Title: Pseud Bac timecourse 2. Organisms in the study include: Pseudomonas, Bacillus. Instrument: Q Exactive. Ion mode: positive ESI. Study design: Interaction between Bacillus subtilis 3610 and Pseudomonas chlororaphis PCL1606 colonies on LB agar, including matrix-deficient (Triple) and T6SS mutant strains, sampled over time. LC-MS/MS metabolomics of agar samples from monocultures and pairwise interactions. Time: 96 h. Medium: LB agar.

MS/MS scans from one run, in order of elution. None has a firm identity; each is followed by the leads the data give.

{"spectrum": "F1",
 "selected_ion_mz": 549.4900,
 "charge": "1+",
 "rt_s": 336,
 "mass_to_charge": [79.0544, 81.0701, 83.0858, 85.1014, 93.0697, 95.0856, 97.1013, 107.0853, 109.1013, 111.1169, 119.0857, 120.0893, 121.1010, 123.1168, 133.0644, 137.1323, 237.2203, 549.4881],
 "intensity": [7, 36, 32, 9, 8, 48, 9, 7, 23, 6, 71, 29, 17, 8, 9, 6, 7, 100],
 "assignment": ["C6H7+", "C6H9+", "C6H11+", "C6H13+", "C7H9+", "C7H11+", "C7H13+", "C8H11+", "C8H13+", "C8H15+", "C9H11+", "", "C9H13+", "C9H15+", "C9H9O+", "C10H17+", "", "C35H65O4+ precursor"]}
Annotation: Tentative composition C35H65O4+.

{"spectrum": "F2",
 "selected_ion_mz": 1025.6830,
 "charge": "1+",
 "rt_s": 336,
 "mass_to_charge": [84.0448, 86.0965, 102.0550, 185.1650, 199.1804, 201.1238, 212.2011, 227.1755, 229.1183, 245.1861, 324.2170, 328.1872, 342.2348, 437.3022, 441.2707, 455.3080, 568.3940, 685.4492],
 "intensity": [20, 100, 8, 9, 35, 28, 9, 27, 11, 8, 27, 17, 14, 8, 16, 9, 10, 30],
 "assignment": ["C4H6NO+", "C5H12N+", "C4H8NO2+", "C10H21N2O+", "C11H23N2O+", "C9H17N2O3+", "C13H26NO+", "C12H23N2O2+", "C10H17N2O4+", "C12H25N2O3+", "C18H30NO4+", "", "C12H32N5O6+", "", "", "", "", ""]}
Annotation: Tentatively CCC(C)CCCCCCC1CC(=O)NC(CCC(=O)O)C(=O)NC(CC(C)C)C(=O)NC(CC(C)C)C(=O)NC(C(C)C)C(=O)NC(CC(=O)O)C(=O)NC(CC(C)C)C(=O)NC(C(C)CC)C(=O)O1 or a related isomer (C51H89N7O13, [M+NH4]+). (p = 0.51).
Chance of each structure for C51H89N7O13 [M+NH4]+: Surfactin A, CC(C)CCCCCCCC1CC(=O)NC(CCC(=O)O)C(=O)NC(CC(C)C)C(=O)NC(CC(C)C)C(=O)NC(C(C)C)C(=O)NC(CC(=O)O)C(=O)NC(CC(C)C)C(=O)NC(CC(C)C)C(=O)O1 24%; CCC(C)CCCCCCC1CC(=O)NC(CCC(=O)O)C(=O)NC(CC(C)C)C(=O)NC(CC(C)C)C(=O)NC(C(C)C)C(=O)NC(CC(=O)O)C(=O)NC(CC(C)C)C(=O)NC(C(C)CC)C(=O)O1 12%; CCC(C)C1NC(=O)C(CC(C)C)NC(=O)C(CC(=O)O)NC(=O)C(C(C)C)NC(=O)C(CC(C)C)NC(=O)C(CC(C)C)NC(=O)C(CCC(=O)O)NC(=O)CC(CCCCCCCC(C)C)OC1=O 9%; CCC(C)CCCCCCC1CC(=O)NC(CCC(=O)O)C(=O)NC(CC(C)C)C(=O)NC(CC(C)C)C(=O)NC(C(C)C)C(=O)NC(CC(=O)O)C(=O)NC(CC(C)C)C(=O)NC(CC(C)C)C(=O)O1 3%; none of these 52%

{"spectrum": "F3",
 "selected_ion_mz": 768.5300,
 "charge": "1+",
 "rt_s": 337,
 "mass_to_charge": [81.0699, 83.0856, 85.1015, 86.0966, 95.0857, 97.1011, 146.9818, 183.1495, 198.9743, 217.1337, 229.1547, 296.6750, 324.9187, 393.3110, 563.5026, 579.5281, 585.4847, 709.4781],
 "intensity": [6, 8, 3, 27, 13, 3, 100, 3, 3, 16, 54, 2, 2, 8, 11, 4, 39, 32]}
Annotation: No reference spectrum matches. Formula: undetermined. Fragments with one fitting formula: 95.0857 C7H11+, 86.0966 C5H12N+, 83.0856 C6H11+, 81.0699 C6H9+.

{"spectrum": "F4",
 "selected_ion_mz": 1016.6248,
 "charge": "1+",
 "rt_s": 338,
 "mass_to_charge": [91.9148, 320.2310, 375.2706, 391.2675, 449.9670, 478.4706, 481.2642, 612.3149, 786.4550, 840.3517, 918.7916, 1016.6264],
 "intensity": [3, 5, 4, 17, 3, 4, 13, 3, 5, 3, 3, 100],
 "assignment": ["", "C16H31N3NaO2+", "", "", "", "C28H61N3NaO+", "", "", "", "", "", "C50H87N7NaO13+ precursor"]}
Annotation: Tentatively CCCCCCCCCC1CC(=O)NC(CCC(=O)O)C(=O)NC(CC(C)C)C(=O)NC(CC(C)C)C(=O)NC(C(C)C)C(=O)NC(CC(=O)O)C(=O)NC(CC(C)C)C(=O)NC(CC(C)C)C(=O)O1 or a related isomer (C50H87N7O13, [M+Na]+). Likely class: Peptidomimetics. (p = 0.51).
Chance of each structure for C50H87N7O13 [M+Na]+: CC(C)CCCCCCCC1CC(=O)NC(CCC(=O)O)C(=O)NC(CC(C)C)C(=O)NC(CC(C)C)C(=O)NC(C(C)C)C(=O)NC(CC(=O)O)C(=O)NC(CC(C)C)C(=O)NC(C(C)C)C(=O)O1 11%; CCCCCCCCCC1CC(=O)NC(CCC(=O)O)C(=O)NC(CC(C)C)C(=O)NC(CC(C)C)C(=O)NC(C(C)C)C(=O)NC(CC(=O)O)C(=O)NC(CC(C)C)C(=O)NC(CC(C)C)C(=O)O1 9%; CCC(C)CCCCCCC1CC(=O)NC(CCC(=O)O)C(=O)NC(CC(C)C)C(=O)NC(CC(C)C)C(=O)NC(C(C)C)C(=O)NC(CC(=O)O)C(=O)NC(CC(C)C)C(=O)NC(C(C)C)C(=O)O1 4%; none of these 76%

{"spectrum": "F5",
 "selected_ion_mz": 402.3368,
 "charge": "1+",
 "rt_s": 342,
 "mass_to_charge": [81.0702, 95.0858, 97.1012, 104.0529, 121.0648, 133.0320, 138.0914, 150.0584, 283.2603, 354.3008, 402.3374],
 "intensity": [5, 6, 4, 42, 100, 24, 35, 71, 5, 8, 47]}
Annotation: Tentative composition C26H44NO2+.

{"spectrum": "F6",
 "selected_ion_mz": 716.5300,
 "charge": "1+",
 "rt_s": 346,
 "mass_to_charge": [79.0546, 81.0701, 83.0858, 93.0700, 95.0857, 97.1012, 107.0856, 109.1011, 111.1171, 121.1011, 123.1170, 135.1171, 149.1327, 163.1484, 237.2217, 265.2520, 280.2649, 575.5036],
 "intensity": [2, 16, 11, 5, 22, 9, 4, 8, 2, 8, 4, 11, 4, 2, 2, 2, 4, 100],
 "assignment": ["", "C6H9+", "C6H11+", "C7H9+", "C7H11+", "C7H13+", "C8H11+", "C8H13+", "", "C9H13+", "C9H15+", "C10H15+", "C11H17+", "", "", "", "C18H34NO+", ""]}
Annotation: Tentative composition C38H71N5NaO6+. This ion alone may not settle the call. (p = 0.59)

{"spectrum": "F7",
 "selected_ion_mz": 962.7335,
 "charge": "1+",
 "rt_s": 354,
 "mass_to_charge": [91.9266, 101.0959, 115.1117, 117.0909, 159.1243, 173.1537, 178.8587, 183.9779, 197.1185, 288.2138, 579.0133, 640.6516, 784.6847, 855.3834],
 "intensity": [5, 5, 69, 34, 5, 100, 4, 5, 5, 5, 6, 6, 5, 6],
 "assignment": ["", "C6H13O+", "C7H15O+", "C6H13O2+", "", "C10H21O2+", "", "", "", "", "", "", "", ""]}
Annotation: Tentative composition C49H104NO16+. (p = 0.50).
Chance of each structure for C49H100O16 [M+NH4]+: CCCCOCC(C)OCC(C)OCC(C)OCC(C)OCC(C)OCC(C)OCC(C)OCC(C)OCC(C)OCC(C)OCC(C)OCC(C)OCC(C)OCC(C)OCC(C)O (in silico) 13%; none of these 87%
